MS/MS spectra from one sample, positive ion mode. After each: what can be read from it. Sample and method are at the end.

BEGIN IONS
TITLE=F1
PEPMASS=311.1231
84.0438 45 C4H6NO+
84.0813 9 C5H10N+
85.0281 7 C4H5O2+
95.0482 8 C6H7O+
116.0693 10
123.0440 15 C7H7O2+
136.0742 100
147.0492 10
165.0548 34 C9H9O3+
181.1001 9
182.0806 20 C9H12NO3+
213.1251 30
247.1087 31 C13H15N2O3+
292.1336 8
END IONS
The ion is C14H19N2O6+. Class: Carboxylic acids and derivatives. Estimated probability 0.99. Observed at 65 s.

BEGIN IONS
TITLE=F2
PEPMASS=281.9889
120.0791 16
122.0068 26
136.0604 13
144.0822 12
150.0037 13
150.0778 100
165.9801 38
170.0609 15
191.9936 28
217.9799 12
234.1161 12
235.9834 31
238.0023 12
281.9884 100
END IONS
Precursor loses CH2O2 to 235.9834. Formula: undetermined. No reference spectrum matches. Observed at 79 s.

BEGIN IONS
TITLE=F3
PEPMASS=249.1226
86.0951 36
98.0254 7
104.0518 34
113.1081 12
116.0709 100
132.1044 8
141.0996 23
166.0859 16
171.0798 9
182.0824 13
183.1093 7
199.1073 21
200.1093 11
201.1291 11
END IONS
Small ions: 116.0709 C5H10NO2+, 113.1081 C6H13N2+. Formula: undetermined. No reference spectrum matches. Observed at 89 s.

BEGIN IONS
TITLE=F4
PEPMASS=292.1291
84.0444 13 C4H6NO+
107.0493 24 C7H7O+
132.0811 16 C9H10N+
136.0754 100 C8H10NO+
143.0016 11
159.0898 44
160.0436 12
180.0700 15
188.9691 11
189.0591 11
202.0872 18 C12H12NO2+
213.0227 13
247.1102 27
275.0984 14
END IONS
Ion C14H18N3O4+, likely [M+H]+ of C14H17N3O4; structure open. Estimated probability 0.77. Observed at 89 s.

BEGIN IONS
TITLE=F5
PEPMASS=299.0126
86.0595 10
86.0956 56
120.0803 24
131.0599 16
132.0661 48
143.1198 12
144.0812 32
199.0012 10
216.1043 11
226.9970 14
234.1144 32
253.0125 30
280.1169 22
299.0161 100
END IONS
Small ions: 86.0956 C5H12N+, 86.0595 C4H8NO+. Formula: undetermined. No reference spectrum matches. Observed at 92 s.

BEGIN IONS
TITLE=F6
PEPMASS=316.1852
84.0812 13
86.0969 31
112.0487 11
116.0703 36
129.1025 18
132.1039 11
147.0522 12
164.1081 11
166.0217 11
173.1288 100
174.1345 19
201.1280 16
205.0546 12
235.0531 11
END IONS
Small ions: 129.1025 C6H13N2O+, 116.0703 C5H10NO2+, 86.0969 C5H12N+, 84.0812 C5H10N+. Formula: undetermined. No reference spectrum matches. Observed at 92 s.

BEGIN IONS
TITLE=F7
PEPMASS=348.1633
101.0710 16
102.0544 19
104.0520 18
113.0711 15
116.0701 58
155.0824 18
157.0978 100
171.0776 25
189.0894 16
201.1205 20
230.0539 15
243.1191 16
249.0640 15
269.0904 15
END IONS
Small ions: 116.0701 C5H10NO2+, 113.0711 C5H9N2O+, 102.0544 C4H8NO2+, 101.0710 C4H9N2O+. Formula: undetermined. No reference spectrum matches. Observed at 130 s.

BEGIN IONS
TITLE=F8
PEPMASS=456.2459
86.0594 18 C4H8NO+
86.0965 16 C5H12N+
110.0714 14 C5H8N3+
116.0702 57 C5H10NO2+
127.0866 10 C6H11N2O+
136.0755 6 C8H10NO+
143.0807 29 C6H11N2O2+
143.1187 18
155.0821 7 C7H11N2O2+
171.0764 49 C7H11N2O3+
173.0923 85 C7H13N2O3+
213.1233 11 C10H17N2O3+
286.1404 100 C12H20N3O5+
287.1463 14
END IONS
Ion C20H34N5O7+, likely [M+H]+ of C20H33N5O7; structure open. Class: Carboxylic acids and derivatives. Estimated probability 0.89. Observed at 141 s.

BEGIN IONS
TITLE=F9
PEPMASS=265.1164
86.0065 4
86.9867 8
93.0691 4
100.0197 4
103.0549 10 C8H7+
107.0484 6 C7H7O+
116.0701 58 C5H10NO2+
117.0720 4
120.0810 100 C8H10N+
132.0161 7
136.0783 4
140.0172 4
144.0803 4 C10H10N+
156.0806 4
END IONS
Ion C11H18N2NaO4+, likely [M+Na]+ of C11H18N2O4; structure open. Class: Carboxylic acids and derivatives. Another ion of the same compound would help confirm this. Estimated probability 0.71. Observed at 152 s.

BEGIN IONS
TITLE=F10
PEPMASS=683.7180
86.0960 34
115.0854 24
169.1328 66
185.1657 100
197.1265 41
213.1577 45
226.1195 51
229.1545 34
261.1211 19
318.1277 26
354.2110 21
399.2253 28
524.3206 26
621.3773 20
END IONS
Small ions: 86.0960 C5H12N+. Formula: undetermined. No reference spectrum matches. Observed at 154 s.

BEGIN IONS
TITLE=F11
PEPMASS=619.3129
86.0958 14 C5H12N+
171.0760 84 C7H11N2O3+
188.1046 20
244.1302 14
256.1669 23
284.1615 52
341.1826 14 C15H25N4O5+
415.2186 29 C18H31N4O7+
455.9896 17
460.2520 19 C22H38NO9+
475.9940 29
477.9878 31
540.0076 100
558.0167 27
END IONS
Ion C29H43N6O9+, likely [M+H]+ of C29H42N6O9; structure open. Estimated probability 0.77. Observed at 155 s.

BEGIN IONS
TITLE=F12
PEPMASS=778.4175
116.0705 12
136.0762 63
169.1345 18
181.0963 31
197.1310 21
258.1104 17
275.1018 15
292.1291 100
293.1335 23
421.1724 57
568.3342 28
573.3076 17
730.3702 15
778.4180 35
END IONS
Small ions: 136.0762 C8H10NO+, 116.0705 C5H10NO2+. Formula: undetermined. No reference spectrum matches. Observed at 166 s.

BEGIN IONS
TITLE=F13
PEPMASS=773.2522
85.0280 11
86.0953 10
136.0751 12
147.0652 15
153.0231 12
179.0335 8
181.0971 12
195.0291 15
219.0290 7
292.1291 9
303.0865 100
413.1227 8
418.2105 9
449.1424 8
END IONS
Small ions: 85.0280 C4H5O2+. Formula: undetermined. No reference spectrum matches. Observed at 168 s.

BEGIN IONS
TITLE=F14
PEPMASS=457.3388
86.0967 71 C5H12N+
116.0700 16 C5H10NO2+
164.0795 13
176.0663 19 C5H10N3O4+
182.0231 12
185.1681 12
199.1797 100 C11H23N2O+
211.1061 16
213.1503 19 C15H19N+•
227.0352 13
227.1712 35
228.1768 20
233.0244 12
323.1022 16
END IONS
Ion C23H45N4O5+, likely [M+H]+ of C23H44N4O5; structure open. This scan alone may not settle the call. Estimated probability 0.88. Observed at 173 s.

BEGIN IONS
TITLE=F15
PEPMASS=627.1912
85.0285 5 C4H5O2+
97.0274 4
153.0180 17 C7H5O4+
177.0548 21 C10H9O3+
179.0350 4
195.0293 9 C9H7O5+
303.0876 100 C16H15O6+
304.0917 16
305.0884 4
315.0854 3
369.1034 6 C13H21O12+
381.0939 4
623.0388 3
624.0328 7
END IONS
Ion C28H35O16+, likely [M+H]+ of C28H34O16; structure open. This scan alone may not settle the call. Estimated probability 0.79. Observed at 174 s.

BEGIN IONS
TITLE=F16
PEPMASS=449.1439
147.0369 4
153.0186 67 C7H5O4+
161.0604 41 C10H9O2+
162.0613 6
179.0360 4
206.9922 4
227.0735 7
287.0913 100 C16H15O5+
288.0980 26 C16H16O5+•
289.0951 5
297.0129 7
316.1567 4
344.9688 4
365.9971 4
END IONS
Likely Isosakuranin, COc1ccc(C2CC(=O)c3c(O)cc(OC4OC(CO)C(O)C(O)C4O)cc3O2)cc1 or a close isomer (C22H24O10, [M+H]+). Estimated probability 0.84. Observed at 213 s.
Possible structures for C22H24O10 [M+H]+ (probability): Isosakuranin, COc1ccc(C2CC(=O)c3c(O)cc(OC4OC(CO)C(O)C(O)C4O)cc3O2)cc1: 10% | not listed: 90%

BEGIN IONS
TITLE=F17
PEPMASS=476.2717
116.9550 13
158.0251 13
190.9626 10
194.0317 11
195.0017 14 C3H9NaO6P+
216.9548 12
249.0181 11
313.2772 54
348.0520 15
397.2275 14
415.2229 34 C19H37NaO6P+
421.7455 15
433.2317 100 C19H39NaO7P+
449.2574 13
END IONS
A weak lead: LPE 16:0, C21H44NO7P, [M+Na]+. This scan alone may not settle the call. Estimated probability 0.70. Observed at 370 s.

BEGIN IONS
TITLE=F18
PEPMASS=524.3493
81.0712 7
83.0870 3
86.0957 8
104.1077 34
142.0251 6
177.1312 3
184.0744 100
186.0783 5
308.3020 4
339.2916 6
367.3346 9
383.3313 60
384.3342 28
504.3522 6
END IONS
Precursor loses C2H8NO4P to 383.3313. Small ions: 104.1077 C5H14NO+, 86.0957 C5H12N+. Formula: undetermined. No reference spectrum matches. Observed at 385 s.

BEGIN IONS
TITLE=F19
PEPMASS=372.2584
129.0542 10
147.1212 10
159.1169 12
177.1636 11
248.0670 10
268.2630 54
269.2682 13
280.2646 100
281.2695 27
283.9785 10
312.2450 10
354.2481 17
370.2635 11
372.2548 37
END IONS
Precursor loses H2O to 354.2481. Small ions: 159.1169 C12H15+. Tentative formulas, best first: C20H38NO3S+ 0.35. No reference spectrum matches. Observed at 418 s.

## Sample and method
Sample origin: Bacteroides dorei
MS platform: maXis
Study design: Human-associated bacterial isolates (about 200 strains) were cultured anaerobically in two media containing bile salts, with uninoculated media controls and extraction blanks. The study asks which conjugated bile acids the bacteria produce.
Sample metadata: strain: Bacteroides dorei CL02T12C06; medium: fecal culture medium with bile salts; time: 72 h anaerobic incubation; method: polar C18 reverse phase, positive ESI, maXis Q-ToF; extract: methanol; material: bacterial culture
Data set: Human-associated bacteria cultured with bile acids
